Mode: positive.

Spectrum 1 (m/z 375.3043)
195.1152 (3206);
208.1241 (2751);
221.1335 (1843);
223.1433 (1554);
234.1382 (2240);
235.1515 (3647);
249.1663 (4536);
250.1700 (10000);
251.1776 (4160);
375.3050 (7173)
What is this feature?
Tentative composition C28H39+. A better scan would help confirm this. RT 8.8 min.

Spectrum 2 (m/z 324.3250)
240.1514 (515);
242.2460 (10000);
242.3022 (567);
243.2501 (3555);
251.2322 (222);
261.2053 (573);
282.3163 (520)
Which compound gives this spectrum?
Ion formula C21H42NO+; adduct and structure open. A better scan would help confirm this. RT 8.8 min.

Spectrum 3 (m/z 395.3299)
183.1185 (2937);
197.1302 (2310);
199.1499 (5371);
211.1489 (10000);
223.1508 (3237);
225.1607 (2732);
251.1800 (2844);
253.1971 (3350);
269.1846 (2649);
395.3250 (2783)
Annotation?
Ion formula C28H43O+; adduct and structure open. A better scan would help confirm this. RT 8.8 min.

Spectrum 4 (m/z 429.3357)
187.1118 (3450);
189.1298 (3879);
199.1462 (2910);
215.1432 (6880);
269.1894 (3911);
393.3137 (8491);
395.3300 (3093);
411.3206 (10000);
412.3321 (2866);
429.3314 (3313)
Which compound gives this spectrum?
Ion formula C28H45O3+; adduct and structure open. RT 8.9 min.

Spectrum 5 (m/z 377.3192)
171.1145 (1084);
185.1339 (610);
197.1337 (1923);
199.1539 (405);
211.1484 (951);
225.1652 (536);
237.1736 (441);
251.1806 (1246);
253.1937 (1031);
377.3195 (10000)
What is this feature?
Tentative composition C28H41+. A better scan would help confirm this. RT 8.9 min.

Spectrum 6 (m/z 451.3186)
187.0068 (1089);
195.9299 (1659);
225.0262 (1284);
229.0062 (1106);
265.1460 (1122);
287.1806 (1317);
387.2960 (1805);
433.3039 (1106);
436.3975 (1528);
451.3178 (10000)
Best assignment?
Tentative composition C28H44NaO3+. Another ion of the same compound would help confirm this. Much of the strong signal is not assigned to this ion. RT 9.0 min.

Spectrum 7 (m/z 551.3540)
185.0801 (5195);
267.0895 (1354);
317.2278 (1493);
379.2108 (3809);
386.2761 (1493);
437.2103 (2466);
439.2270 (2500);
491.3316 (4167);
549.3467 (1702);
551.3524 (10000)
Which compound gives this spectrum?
Tentative composition C29H52NaO8+. A better scan would help confirm this. RT 9.0 min.

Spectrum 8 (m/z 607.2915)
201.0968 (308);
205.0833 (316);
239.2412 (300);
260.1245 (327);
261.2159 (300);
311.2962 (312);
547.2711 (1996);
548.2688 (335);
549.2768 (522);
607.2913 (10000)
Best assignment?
Tentative composition C36H39N4O5+. A better scan would help confirm this. RT 9.0 min.

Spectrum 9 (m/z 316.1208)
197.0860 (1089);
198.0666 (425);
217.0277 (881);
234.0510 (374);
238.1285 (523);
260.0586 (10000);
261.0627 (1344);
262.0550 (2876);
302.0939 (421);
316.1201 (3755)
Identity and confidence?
[M+H]+ of C17H18ClN3O; best candidate, uncertain: Bumetrizole, Cc1cc(-n2nc3ccc(Cl)cc3n2)c(O)c(C(C)(C)C)c1. A better scan would help confirm this. Confidence 0.58. RT 9.0 min.
Assigned peaks: m/z 198.0666 C11H8N3O+; m/z 260.0586 C13H11ClN3O+ (C4H8 lost); m/z 316.1201 precursor
Possible structures for C17H18ClN3O [M+H]+ (probability): Bumetrizole, Cc1cc(-n2nc3ccc(Cl)cc3n2)c(O)c(C(C)(C)C)c1, p=0.58; other, p=0.42

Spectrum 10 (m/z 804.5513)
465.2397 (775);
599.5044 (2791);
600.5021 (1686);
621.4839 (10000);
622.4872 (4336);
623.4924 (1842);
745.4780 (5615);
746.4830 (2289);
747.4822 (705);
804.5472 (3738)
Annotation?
Tentatively the lipid PC 36:4 (C44H80NO8P, [M+Na]+). Confidence 0.55. RT 9.1 min.
Assigned peaks: m/z 465.2397 C25H38O6P+; m/z 599.5044 C39H67O4+; m/z 745.4780 C41H71NaO8P+ (C3H9N lost); m/z 804.5472 precursor

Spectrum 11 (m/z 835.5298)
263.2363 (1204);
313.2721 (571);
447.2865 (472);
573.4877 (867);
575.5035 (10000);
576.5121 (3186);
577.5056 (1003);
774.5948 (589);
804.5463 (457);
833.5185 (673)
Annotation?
Likely formula C43H79O13P ([M+H]+, ion C43H80O13P+). Confidence 0.74. RT 9.1 min.
Assigned peaks: m/z 263.2363 C18H31O+; m/z 313.2721 C19H37O3+; m/z 447.2865 C23H44O6P+; m/z 573.4877 C37H65O4+; m/z 575.5035 C37H67O4+; m/z 576.5121 C37H68O4+•

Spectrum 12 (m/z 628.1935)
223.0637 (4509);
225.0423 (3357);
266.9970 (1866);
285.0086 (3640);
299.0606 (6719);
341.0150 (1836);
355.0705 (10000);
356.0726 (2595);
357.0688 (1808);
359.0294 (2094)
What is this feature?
Likely siloxane background ion. Confidence 0.95. RT 9.1 min.

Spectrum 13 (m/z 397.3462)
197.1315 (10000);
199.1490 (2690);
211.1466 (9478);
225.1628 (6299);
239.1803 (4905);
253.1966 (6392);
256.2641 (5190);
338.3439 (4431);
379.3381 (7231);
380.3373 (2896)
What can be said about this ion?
Ion formula C28H45O+; adduct and structure open. RT 9.1 min.

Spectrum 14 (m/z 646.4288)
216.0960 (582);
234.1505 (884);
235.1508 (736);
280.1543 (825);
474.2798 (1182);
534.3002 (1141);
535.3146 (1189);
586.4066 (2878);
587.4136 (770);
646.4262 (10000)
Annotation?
Tentative composition C35H61NNaO8+. Confidence 0.54. RT 9.1 min.
Assigned peaks: m/z 280.1543 C15H22NO4+; m/z 586.4066 C33H57NNaO6+ (C2H4O2 lost); m/z 587.4136 C33H58NNaO6+•; m/z 646.4262 precursor

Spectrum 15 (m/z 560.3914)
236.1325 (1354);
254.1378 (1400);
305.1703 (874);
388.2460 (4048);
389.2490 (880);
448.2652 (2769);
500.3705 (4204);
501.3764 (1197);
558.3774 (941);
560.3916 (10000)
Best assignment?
Likely formula C31H55NO6 ([M+Na]+, ion C31H55NNaO6+). Confidence 0.81. RT 9.2 min.
Assigned peaks: m/z 254.1378 C13H20NO4+; m/z 388.2460 C21H35NNaO4+; m/z 448.2652 C23H39NNaO6+; m/z 500.3705 C29H51NNaO4+ (C2H4O2 lost); m/z 560.3916 precursor

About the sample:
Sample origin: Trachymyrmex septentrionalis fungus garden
Acquired on: maXis
Sample: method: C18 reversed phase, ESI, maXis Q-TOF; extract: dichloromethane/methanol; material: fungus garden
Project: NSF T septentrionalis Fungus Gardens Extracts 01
